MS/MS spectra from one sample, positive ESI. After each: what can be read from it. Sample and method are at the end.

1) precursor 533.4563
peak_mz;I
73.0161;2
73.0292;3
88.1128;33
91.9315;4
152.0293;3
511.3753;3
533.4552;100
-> The ion is C32H62NaO4+. This ion alone may not settle the call. It comes off at 56 s.

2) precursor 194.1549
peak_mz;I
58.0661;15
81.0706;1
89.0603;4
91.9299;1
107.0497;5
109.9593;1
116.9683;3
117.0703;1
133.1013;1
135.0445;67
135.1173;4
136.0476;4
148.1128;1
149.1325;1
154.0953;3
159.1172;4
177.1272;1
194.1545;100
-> Likely formula C12H19NO ([M+H]+, ion C12H20NO+). It comes off at 41 s.

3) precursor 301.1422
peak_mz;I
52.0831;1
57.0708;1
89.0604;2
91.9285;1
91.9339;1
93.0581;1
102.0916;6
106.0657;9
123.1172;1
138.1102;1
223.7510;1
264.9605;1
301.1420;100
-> By mass alone: 123.1172 C9H15+, 106.0657 C7H8N+, 89.0604 C4H9O2+, 57.0708 C4H9+. No formula scored well. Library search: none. It comes off at 51 s.

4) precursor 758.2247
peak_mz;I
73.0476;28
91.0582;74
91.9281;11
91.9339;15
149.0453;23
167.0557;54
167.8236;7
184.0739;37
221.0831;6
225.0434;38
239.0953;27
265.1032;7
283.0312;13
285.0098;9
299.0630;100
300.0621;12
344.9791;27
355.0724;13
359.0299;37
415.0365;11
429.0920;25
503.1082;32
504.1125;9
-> Likely siloxane background ion. It comes off at 48 s.

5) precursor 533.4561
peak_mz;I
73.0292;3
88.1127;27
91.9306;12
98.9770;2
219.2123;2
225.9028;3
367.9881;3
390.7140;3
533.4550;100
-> The ion is C32H62NaO4+. This ion alone may not settle the call. It comes off at 64 s.

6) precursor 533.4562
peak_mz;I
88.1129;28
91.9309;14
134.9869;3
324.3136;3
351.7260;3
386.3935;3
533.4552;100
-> The ion is C32H62NaO4+. This ion alone may not settle the call. It comes off at 47 s.

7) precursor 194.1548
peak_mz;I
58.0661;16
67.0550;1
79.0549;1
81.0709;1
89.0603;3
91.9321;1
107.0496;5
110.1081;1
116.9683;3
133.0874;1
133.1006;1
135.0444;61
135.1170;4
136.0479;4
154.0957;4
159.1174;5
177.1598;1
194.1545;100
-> Ion formula probably C12H20NO+. This scan alone may not settle the call. It comes off at 67 s.

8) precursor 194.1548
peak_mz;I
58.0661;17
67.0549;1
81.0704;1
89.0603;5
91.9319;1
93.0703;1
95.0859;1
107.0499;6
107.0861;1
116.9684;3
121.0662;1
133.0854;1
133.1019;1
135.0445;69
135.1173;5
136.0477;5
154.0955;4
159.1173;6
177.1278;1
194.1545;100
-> Likely formula C12H19NO ([M+H]+, ion C12H20NO+). It comes off at 49 s.

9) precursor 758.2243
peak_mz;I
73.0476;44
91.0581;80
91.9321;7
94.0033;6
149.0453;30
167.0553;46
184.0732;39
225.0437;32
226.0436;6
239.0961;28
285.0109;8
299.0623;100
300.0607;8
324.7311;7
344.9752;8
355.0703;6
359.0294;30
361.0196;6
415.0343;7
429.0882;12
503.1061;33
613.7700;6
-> Likely siloxane background ion. It comes off at 66 s.

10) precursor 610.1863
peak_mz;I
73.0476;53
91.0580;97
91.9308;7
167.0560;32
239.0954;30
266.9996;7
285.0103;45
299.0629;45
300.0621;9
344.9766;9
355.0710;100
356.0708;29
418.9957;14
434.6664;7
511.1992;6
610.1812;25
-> Likely siloxane background ion. It comes off at 48 s.

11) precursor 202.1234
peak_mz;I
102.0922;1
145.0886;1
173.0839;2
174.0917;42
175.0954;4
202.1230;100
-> [M+H]+ of C13H15NO; best candidate, uncertain: 6-ethoxy-2,4-dimethylquinoline, CCOc1ccc2nc(C)cc(C)c2c1. Likely class: Quinolines and derivatives. It comes off at 52 s.
Chance of each structure for C13H15NO [M+H]+: 6-ethoxy-2,4-dimethylquinoline, CCOc1ccc2nc(C)cc(C)c2c1 (0.67) | none of these (0.33)
Annotated peaks: m/z 202.1230 C13H16NO+ precursor | m/z 174.0917 C11H12NO+

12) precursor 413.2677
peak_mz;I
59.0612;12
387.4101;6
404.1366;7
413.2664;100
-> The ion is C24H38NaO4+. This scan alone may not settle the call. It comes off at 47 s.

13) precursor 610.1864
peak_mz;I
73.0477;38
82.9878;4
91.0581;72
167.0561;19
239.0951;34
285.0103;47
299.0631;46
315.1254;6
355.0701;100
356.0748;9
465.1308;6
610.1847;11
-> Likely siloxane background ion. It comes off at 57 s.

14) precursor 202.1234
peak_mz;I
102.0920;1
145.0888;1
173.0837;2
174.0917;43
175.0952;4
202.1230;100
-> [M+H]+ of C13H15NO; best candidate, uncertain: 6-ethoxy-2,4-dimethylquinoline, CCOc1ccc2nc(C)cc(C)c2c1. Likely class: Quinolines and derivatives. It comes off at 60 s.
Chance of each structure for C13H15NO [M+H]+: 6-ethoxy-2,4-dimethylquinoline, CCOc1ccc2nc(C)cc(C)c2c1 (0.67) | none of these (0.33)
Annotated peaks: m/z 202.1230 C13H16NO+ precursor | m/z 174.0917 C11H12NO+

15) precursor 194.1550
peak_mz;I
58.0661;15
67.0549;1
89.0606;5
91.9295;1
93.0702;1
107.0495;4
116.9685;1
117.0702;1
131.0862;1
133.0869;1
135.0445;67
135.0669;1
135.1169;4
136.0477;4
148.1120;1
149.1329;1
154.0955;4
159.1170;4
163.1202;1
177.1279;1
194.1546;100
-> Likely formula C12H19NO ([M+H]+, ion C12H20NO+). It comes off at 58 s.

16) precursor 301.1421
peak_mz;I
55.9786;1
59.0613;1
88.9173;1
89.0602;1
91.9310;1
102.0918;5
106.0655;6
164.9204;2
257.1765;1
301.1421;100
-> By mass alone: 106.0655 C7H8N+, 89.0602 C4H9O2+, 59.0613 C2H7N2+. No formula scored well. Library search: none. It comes off at 60 s.

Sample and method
Organism or sample type: Homo sapiens
Instrument: Q-Exactive
Preparation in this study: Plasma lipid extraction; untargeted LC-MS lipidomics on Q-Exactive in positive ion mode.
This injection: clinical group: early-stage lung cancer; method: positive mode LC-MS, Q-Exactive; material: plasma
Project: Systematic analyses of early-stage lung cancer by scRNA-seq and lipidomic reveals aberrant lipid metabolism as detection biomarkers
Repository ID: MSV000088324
